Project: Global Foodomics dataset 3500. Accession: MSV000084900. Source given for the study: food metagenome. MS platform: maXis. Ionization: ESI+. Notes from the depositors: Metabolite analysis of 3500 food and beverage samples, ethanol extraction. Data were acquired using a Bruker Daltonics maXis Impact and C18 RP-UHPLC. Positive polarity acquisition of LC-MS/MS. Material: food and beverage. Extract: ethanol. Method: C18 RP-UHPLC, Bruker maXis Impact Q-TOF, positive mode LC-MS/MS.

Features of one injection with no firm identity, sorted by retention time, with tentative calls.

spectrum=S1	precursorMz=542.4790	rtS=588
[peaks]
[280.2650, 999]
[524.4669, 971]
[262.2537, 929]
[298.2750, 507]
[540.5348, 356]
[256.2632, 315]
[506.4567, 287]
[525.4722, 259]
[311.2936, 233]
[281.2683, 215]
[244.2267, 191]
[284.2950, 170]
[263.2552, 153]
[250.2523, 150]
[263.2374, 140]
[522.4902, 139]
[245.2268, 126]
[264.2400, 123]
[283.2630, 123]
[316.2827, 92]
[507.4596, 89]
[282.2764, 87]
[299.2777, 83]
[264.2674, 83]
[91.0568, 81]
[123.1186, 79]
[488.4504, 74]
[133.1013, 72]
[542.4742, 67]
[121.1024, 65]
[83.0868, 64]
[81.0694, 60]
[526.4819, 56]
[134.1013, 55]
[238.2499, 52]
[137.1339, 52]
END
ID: A weak lead: Cer 32:1;O4, C32H63NO5, [M+H]+. Confidence 0.55.
Fragment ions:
  81.0694 = C6H9+
  121.1024 = C9H13+
  133.1013 = C10H13+
  244.2267 = C14H30NO2+
  245.2268 = C18H29+
  250.2523 = C17H32N+
  256.2632 = C16H34NO+
  262.2537 = C18H32N+
  263.2374 = C18H31O+
  280.2650 = C18H34NO+
  283.2630 = C18H35O2+
  284.2950 = C18H38NO+
  298.2750 = C18H36NO2+
  311.2936 = C20H39O2+
  506.4567 = C32H60NO3+ (loss of 2 H2O)
  524.4669 = C32H62NO4+ (loss of H2O)
  542.4742 = precursor

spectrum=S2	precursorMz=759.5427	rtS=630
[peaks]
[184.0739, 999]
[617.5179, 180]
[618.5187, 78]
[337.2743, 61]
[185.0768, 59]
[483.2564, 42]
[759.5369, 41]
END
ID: Best ion formula, uncertain: C44H76N2O6P+. Confidence 0.58.
Fragment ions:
  184.0739 = C5H15NO4P+
  337.2743 = C21H37O3+
  759.5369 = precursor

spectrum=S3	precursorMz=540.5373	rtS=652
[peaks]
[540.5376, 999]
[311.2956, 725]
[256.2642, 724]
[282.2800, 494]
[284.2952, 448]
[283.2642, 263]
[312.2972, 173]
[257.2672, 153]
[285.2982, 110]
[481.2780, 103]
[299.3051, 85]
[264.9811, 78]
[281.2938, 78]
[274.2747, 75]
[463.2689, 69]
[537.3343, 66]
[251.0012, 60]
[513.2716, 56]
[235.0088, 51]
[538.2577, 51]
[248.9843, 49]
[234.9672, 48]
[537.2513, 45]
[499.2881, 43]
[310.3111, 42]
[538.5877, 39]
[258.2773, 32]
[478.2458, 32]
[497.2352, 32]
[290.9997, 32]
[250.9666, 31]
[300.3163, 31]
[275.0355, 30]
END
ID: Tentative formulas, best first: C34H70NO3+, score 0.37.

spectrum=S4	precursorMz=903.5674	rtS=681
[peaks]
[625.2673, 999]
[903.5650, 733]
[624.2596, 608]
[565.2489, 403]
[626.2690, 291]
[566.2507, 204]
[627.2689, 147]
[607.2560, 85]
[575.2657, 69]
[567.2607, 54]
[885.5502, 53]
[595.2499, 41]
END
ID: C55H75N4O7+; most likely C55H74N4O7 as [M+H]+. No structure assigned. Confidence 0.72.
Fragment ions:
  565.2489 = C35H35NO6+•
  566.2507 = C33H34N4O5+•
  567.2607 = C33H35N4O5+
  575.2657 = C35H35N4O4+
  607.2560 = C35H35N4O6+
  624.2596 = C35H36N4O7+•
  625.2673 = C35H37N4O7+
  885.5502 = C55H73N4O6+ (loss of H2O)
  903.5650 = precursor

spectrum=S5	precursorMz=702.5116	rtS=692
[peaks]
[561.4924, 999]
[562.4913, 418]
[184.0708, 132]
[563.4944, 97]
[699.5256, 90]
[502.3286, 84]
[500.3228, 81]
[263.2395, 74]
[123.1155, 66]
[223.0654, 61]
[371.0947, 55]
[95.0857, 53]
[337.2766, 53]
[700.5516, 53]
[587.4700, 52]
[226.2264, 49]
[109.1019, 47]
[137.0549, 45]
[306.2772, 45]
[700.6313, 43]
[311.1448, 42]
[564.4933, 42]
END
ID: Losses from the precursor: C2H8NO4P to 561.4924. By mass alone: 95.0857 C7H11+.
